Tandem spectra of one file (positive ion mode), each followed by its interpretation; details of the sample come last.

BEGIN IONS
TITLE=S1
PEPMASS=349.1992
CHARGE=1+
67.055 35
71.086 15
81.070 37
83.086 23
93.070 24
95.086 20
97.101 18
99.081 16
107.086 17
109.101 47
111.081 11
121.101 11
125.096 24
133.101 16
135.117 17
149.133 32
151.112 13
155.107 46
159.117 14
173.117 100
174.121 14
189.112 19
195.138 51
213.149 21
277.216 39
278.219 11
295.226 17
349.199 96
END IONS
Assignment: Tentative composition C18H30NaO5+. Confidence 0.67. Eluted at 2.9 min.
Fragment ions: 67.055 C5H7+; 71.086 C5H11+; 81.070 C6H9+; 83.086 C6H11+; 93.070 C7H9+; 95.086 C7H11+; 97.101 C7H13+; 99.081 C6H11O+; 107.086 C8H11+; 109.101 C8H13+; 111.081 C7H11O+; 121.101 C9H13+; 125.096 C8H13O+; 133.101 C10H13+; 135.117 C10H15+; 149.133 C11H17+; 151.112 C10H15O+; 155.107 C9H15O2+; 159.117 C12H15+; 173.117 C9H17O3+; 189.112 C9H17O4+; 195.138 C12H19O2+; 213.149 C12H21O3+; 349.199 C18H30NaO5+ (precursor)

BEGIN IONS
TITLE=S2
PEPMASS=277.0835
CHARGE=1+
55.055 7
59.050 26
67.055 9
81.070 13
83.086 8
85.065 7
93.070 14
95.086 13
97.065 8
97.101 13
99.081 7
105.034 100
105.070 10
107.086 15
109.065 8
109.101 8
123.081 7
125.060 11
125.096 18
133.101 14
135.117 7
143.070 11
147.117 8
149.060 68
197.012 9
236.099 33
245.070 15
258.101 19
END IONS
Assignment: Tentative composition C13H18KO4+. Another ion of the same compound would help confirm this. Confidence 0.67. Eluted at 3.0 min.
Fragment ions: 55.055 C4H7+; 59.050 C3H7O+; 67.055 C5H7+; 81.070 C6H9+; 83.086 C6H11+; 85.065 C5H9O+; 93.070 C7H9+; 95.086 C7H11+; 97.065 C6H9O+; 97.101 C7H13+; 99.081 C6H11O+; 105.034 C7H5O+; 105.070 C8H9+; 107.086 C8H11+; 109.065 C7H9O+; 109.101 C8H13+; 123.081 C8H11O+; 125.060 C7H9O2+; 125.096 C8H13O+; 133.101 C10H13+; 135.117 C10H15+; 143.070 C7H11O3+; 147.117 C11H15+; 149.060 C9H9O2+

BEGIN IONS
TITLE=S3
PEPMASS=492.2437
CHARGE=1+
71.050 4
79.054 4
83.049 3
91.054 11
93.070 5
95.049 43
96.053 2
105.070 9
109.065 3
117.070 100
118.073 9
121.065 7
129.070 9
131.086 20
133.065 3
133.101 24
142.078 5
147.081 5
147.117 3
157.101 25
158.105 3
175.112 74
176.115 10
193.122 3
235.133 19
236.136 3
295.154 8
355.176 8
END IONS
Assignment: Likely formula C22H34O11 ([M+NH4]+, ion C22H38NO11+). Confidence 0.88. Eluted at 3.1 min.
Fragment ions: 91.054 C7H7+; 93.070 C7H9+; 95.049 C6H7O+; 105.070 C8H9+; 117.070 C9H9+; 121.065 C8H9O+; 129.070 C10H9+; 131.086 C10H11+; 133.101 C10H13+; 147.081 C10H11O+; 157.101 C12H13+; 175.112 C12H15O+; 235.133 C14H19O3+; 295.154 C16H23O5+; 355.176 C18H27O7+

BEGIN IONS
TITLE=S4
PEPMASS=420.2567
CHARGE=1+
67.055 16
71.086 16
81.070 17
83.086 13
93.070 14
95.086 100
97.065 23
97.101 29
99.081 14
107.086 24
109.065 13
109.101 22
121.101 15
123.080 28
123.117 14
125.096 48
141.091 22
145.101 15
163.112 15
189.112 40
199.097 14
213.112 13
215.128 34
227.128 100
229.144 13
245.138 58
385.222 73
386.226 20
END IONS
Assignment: Tentative composition C20H38NO8+. Eluted at 3.1 min.
Fragment ions: 67.055 C5H7+; 71.086 C5H11+; 81.070 C6H9+; 83.086 C6H11+; 93.070 C7H9+; 95.086 C7H11+; 97.065 C6H9O+; 97.101 C7H13+; 99.081 C6H11O+; 107.086 C8H11+; 109.065 C7H9O+; 109.101 C8H13+; 121.101 C9H13+; 123.080 C8H11O+; 123.117 C9H15+; 125.096 C8H13O+; 141.091 C8H13O2+; 145.101 C11H13+; 163.112 C11H15O+; 189.112 C9H17O4+; 199.097 C10H15O4+; 213.112 C11H17O4+; 215.128 C11H19O4+; 227.128 C12H19O4+; 229.144 C12H21O4+; 245.138 C12H21O5+; 385.222 C20H33O7+

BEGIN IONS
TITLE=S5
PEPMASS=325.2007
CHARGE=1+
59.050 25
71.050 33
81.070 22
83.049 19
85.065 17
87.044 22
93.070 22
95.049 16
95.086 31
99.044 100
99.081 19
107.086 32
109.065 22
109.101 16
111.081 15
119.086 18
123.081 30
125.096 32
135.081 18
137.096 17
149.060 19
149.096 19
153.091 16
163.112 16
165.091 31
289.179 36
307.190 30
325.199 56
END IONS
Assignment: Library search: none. No formula scored well. Losses from the precursor: H2O to 307.190, 2 H2O to 289.179. Low-mass fragments fit 119.086 C9H11+, 109.101 C8H13+, 107.086 C8H11+, 95.086 C7H11+, 93.070 C7H9+, 87.044 C4H7O2+, 81.070 C6H9+, 59.050 C3H7O+. Eluted at 3.0 min.

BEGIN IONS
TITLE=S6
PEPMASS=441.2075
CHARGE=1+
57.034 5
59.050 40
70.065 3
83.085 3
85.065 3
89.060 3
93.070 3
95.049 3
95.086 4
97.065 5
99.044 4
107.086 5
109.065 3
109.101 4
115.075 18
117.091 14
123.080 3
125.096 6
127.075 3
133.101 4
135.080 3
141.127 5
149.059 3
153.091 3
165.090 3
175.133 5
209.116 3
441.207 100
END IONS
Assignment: Likely formula C20H34O9 ([M+Na]+, ion C20H34NaO9+). A better scan would help confirm this. Confidence 0.89. Eluted at 3.0 min.
Fragment ions: 57.034 C3H5O+; 59.050 C3H7O+; 83.085 C6H11+; 85.065 C5H9O+; 89.060 C4H9O2+; 93.070 C7H9+; 95.049 C6H7O+; 95.086 C7H11+; 97.065 C6H9O+; 99.044 C5H7O2+; 107.086 C8H11+; 109.065 C7H9O+; 109.101 C8H13+; 115.075 C6H11O2+; 117.091 C6H13O2+; 123.080 C8H11O+; 125.096 C8H13O+; 127.075 C7H11O2+; 133.101 C10H13+; 135.080 C9H11O+; 141.127 C9H17O+; 149.059 C9H9O2+; 153.091 C9H13O2+; 165.090 C10H13O2+; 175.133 C9H19O3+; 441.207 C20H34NaO9+ (precursor)

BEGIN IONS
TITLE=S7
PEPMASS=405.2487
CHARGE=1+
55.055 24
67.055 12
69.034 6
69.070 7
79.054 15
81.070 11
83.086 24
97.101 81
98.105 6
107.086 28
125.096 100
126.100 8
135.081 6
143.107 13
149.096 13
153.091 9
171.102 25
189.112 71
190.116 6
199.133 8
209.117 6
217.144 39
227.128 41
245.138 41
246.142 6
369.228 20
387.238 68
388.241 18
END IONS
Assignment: Tentative composition C20H37O8+. Eluted at 3.0 min.
Fragment ions: 55.055 C4H7+; 67.055 C5H7+; 69.034 C4H5O+; 69.070 C5H9+; 79.054 C6H7+; 81.070 C6H9+; 83.086 C6H11+; 97.101 C7H13+; 107.086 C8H11+; 125.096 C8H13O+; 135.081 C9H11O+; 143.107 C8H15O2+; 149.096 C10H13O+; 153.091 C9H13O2+; 171.102 C9H15O3+; 189.112 C9H17O4+; 199.133 C11H19O3+; 209.117 C12H17O3+; 217.144 C11H21O4+; 227.128 C12H19O4+; 245.138 C12H21O5+; 369.228 C20H33O6+; 387.238 C20H35O7+

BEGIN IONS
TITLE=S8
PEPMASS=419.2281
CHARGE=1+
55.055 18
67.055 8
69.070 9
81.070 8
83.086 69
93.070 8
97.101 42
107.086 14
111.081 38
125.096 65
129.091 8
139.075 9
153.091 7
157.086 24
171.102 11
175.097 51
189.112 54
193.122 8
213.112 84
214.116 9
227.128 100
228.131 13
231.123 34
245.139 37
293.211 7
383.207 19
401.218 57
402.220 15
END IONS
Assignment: Tentative composition C20H35O9+. Eluted at 3.0 min.
Fragment ions: 55.055 C4H7+; 67.055 C5H7+; 69.070 C5H9+; 81.070 C6H9+; 83.086 C6H11+; 93.070 C7H9+; 97.101 C7H13+; 107.086 C8H11+; 111.081 C7H11O+; 125.096 C8H13O+; 129.091 C7H13O2+; 139.075 C8H11O2+; 153.091 C9H13O2+; 157.086 C8H13O3+; 171.102 C9H15O3+; 175.097 C8H15O4+; 189.112 C9H17O4+; 193.122 C12H17O2+; 213.112 C11H17O4+; 227.128 C12H19O4+; 231.123 C11H19O5+; 245.139 C12H21O5+; 293.211 C18H29O3+; 383.207 C20H31O7+; 401.218 C20H33O8+

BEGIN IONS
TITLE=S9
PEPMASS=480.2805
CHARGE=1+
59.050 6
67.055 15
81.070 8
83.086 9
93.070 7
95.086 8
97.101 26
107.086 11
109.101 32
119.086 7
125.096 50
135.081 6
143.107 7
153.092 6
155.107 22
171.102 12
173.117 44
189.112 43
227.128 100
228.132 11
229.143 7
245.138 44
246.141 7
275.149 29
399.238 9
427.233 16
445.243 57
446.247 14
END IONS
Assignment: Tentative composition C22H42NO10+. Eluted at 2.9 min.
Fragment ions: 59.050 C3H7O+; 67.055 C5H7+; 81.070 C6H9+; 83.086 C6H11+; 93.070 C7H9+; 95.086 C7H11+; 97.101 C7H13+; 107.086 C8H11+; 109.101 C8H13+; 119.086 C9H11+; 125.096 C8H13O+; 135.081 C9H11O+; 143.107 C8H15O2+; 153.092 C9H13O2+; 155.107 C9H15O2+; 171.102 C9H15O3+; 173.117 C9H17O3+; 189.112 C9H17O4+; 227.128 C12H19O4+; 229.143 C12H21O4+; 245.138 C12H21O5+; 275.149 C13H23O6+; 399.238 C21H35O7+; 427.233 C22H35O8+; 445.243 C22H37O9+

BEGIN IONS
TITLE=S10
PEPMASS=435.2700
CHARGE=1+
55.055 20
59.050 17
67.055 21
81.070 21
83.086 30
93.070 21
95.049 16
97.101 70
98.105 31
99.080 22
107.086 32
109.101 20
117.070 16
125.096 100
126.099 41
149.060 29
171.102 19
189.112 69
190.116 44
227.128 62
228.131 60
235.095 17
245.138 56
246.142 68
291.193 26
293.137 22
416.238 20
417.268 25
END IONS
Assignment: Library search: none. No formula scored well. Low-mass fragments fit 117.070 C9H9+, 109.101 C8H13+, 107.086 C8H11+, 97.101 C7H13+, 93.070 C7H9+, 83.086 C6H11+, 81.070 C6H9+, 67.055 C5H7+, 59.050 C3H7O+, 55.055 C4H7+. Eluted at 3.0 min.

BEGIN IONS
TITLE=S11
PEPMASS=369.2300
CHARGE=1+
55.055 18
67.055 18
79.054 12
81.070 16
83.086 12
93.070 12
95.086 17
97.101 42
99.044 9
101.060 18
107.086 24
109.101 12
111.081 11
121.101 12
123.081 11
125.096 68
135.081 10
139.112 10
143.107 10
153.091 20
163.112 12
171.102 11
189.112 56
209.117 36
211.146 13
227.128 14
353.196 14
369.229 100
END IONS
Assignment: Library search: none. No formula scored well. Low-mass fragments fit 171.102 C9H15O3+, 121.101 C9H13+, 109.101 C8H13+, 107.086 C8H11+, 97.101 C7H13+, 95.086 C7H11+, 93.070 C7H9+, 83.086 C6H11+, 81.070 C6H9+, 79.054 C6H7+, 67.055 C5H7+, 55.055 C4H7+. Eluted at 3.0 min.

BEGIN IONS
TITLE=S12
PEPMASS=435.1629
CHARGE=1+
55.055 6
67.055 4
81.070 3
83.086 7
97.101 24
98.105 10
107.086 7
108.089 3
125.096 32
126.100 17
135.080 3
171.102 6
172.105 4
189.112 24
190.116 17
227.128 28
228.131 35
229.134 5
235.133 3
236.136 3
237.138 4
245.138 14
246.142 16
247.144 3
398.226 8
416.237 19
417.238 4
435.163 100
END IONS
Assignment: Likely formula C20H28O9 ([M+Na]+, ion C20H28NaO9+). Class: Benzene and substituted derivatives. Another ion of the same compound would help confirm this. Confidence 0.85. Eluted at 3.1 min.
Fragment ions: 55.055 C4H7+; 67.055 C5H7+; 81.070 C6H9+; 83.086 C6H11+; 97.101 C7H13+; 107.086 C8H11+; 125.096 C8H13O+; 135.080 C9H11O+; 171.102 C9H15O3+; 189.112 C9H17O4+; 227.128 C12H19O4+; 235.133 C14H19O3+; 245.138 C12H21O5+; 246.142 C19H18+•; 435.163 C20H28NaO9+ (precursor)

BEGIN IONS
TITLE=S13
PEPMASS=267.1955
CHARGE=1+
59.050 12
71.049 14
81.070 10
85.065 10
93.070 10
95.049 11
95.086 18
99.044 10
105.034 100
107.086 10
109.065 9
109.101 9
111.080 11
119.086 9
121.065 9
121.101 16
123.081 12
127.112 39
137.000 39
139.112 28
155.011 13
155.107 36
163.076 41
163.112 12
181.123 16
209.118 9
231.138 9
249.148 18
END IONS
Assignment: Likely formula C16H26O3 ([M+H]+, ion C16H27O3+). Confidence 0.77. Eluted at 2.9 min.
Fragment ions: 59.050 C3H7O+; 71.049 C4H7O+; 81.070 C6H9+; 85.065 C5H9O+; 93.070 C7H9+; 95.049 C6H7O+; 95.086 C7H11+; 99.044 C5H7O2+; 105.034 C7H5O+; 107.086 C8H11+; 109.065 C7H9O+; 109.101 C8H13+; 111.080 C7H11O+; 119.086 C9H11+; 121.065 C8H9O+; 121.101 C9H13+; 123.081 C8H11O+; 127.112 C8H15O+; 139.112 C9H15O+; 155.107 C9H15O2+; 163.112 C11H15O+; 181.123 C11H17O2+; 209.118 C12H17O3+

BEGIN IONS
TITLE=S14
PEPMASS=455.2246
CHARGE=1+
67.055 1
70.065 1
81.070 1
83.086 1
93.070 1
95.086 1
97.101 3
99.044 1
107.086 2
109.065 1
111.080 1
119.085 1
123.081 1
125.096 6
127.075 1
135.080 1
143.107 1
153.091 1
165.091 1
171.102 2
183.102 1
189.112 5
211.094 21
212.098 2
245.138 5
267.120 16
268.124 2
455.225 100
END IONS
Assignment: Tentative composition C21H36NaO9+. Eluted at 3.1 min.
Fragment ions: 81.070 C6H9+; 83.086 C6H11+; 93.070 C7H9+; 95.086 C7H11+; 97.101 C7H13+; 99.044 C5H7O2+; 107.086 C8H11+; 109.065 C7H9O+; 119.085 C9H11+; 123.081 C8H11O+; 125.096 C8H13O+; 143.107 C8H15O2+; 153.091 C9H13O2+; 171.102 C9H15O3+; 183.102 C10H15O3+; 189.112 C9H17O4+; 211.094 C9H16NaO4+; 245.138 C12H21O5+; 267.120 C12H20NaO5+; 455.225 C21H36NaO9+ (precursor)

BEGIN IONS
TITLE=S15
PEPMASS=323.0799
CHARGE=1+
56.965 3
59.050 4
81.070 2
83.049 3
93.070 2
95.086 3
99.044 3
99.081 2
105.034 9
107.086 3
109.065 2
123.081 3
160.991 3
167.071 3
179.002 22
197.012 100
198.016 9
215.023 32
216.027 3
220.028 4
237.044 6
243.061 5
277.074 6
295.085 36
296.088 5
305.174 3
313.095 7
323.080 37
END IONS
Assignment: Reads as metal adduct ion. A better scan would help confirm this. Confidence 0.65. Eluted at 3.0 min.

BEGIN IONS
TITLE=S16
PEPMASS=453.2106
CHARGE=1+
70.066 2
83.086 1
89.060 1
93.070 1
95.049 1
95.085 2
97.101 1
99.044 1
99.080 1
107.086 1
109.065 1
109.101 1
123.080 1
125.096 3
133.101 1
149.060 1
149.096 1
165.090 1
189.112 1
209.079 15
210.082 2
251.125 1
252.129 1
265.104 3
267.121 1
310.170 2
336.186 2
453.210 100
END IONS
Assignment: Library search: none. No formula scored well. Low-mass fragments fit 133.101 C10H13+, 109.101 C8H13+, 107.086 C8H11+, 97.101 C7H13+, 95.085 C7H11+, 93.070 C7H9+, 89.060 C4H9O2+, 83.086 C6H11+, 70.066 C4H8N+. Eluted at 2.9 min.

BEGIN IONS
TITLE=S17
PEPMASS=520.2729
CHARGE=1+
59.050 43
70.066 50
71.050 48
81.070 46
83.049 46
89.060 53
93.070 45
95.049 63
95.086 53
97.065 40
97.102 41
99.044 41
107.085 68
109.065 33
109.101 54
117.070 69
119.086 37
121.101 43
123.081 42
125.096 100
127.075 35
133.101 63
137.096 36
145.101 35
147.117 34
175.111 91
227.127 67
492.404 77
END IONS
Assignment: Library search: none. No formula scored well. Low-mass fragments fit 147.117 C11H15+, 145.101 C11H13+, 133.101 C10H13+, 121.101 C9H13+, 119.086 C9H11+, 117.070 C9H9+, 109.101 C8H13+, 107.085 C8H11+, 97.102 C7H13+, 95.086 C7H11+, 93.070 C7H9+, 89.060 C4H9O2+, 81.070 C6H9+, 70.066 C4H8N+, 59.050 C3H7O+. Eluted at 3.1 min.

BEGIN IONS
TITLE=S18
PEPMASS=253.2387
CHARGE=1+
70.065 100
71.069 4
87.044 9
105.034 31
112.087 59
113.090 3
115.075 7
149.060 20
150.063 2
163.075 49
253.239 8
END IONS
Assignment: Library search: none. No formula scored well. Low-mass fragments fit 70.065 C4H8N+. Eluted at 3.1 min.

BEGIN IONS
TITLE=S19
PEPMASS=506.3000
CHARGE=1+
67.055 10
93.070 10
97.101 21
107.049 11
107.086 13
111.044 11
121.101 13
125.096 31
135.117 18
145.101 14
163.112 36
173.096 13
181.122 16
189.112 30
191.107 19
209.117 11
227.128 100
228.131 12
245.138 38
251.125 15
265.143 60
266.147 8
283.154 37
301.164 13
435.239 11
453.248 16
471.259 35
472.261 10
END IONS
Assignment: Tentative composition C24H44NO10+. Eluted at 3.0 min.
Fragment ions: 67.055 C5H7+; 93.070 C7H9+; 97.101 C7H13+; 107.049 C7H7O+; 107.086 C8H11+; 111.044 C6H7O2+; 121.101 C9H13+; 125.096 C8H13O+; 135.117 C10H15+; 145.101 C11H13+; 163.112 C11H15O+; 173.096 C12H13O+; 181.122 C11H17O2+; 189.112 C9H17O4+; 191.107 C12H15O2+; 209.117 C12H17O3+; 227.128 C12H19O4+; 245.138 C12H21O5+; 265.143 C15H21O4+; 283.154 C15H23O5+; 301.164 C15H25O6+; 435.239 C24H35O7+; 453.248 C24H37O8+; 471.259 C24H39O9+

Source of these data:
Sample origin: Homo sapiens
MS platform: Q Exactive
Study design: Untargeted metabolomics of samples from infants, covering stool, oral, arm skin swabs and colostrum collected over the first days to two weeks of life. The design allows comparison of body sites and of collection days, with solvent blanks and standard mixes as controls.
Extract: ethanol-water (9:1)
Method: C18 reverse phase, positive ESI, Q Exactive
Time: day 4
Material: oral cavity swab
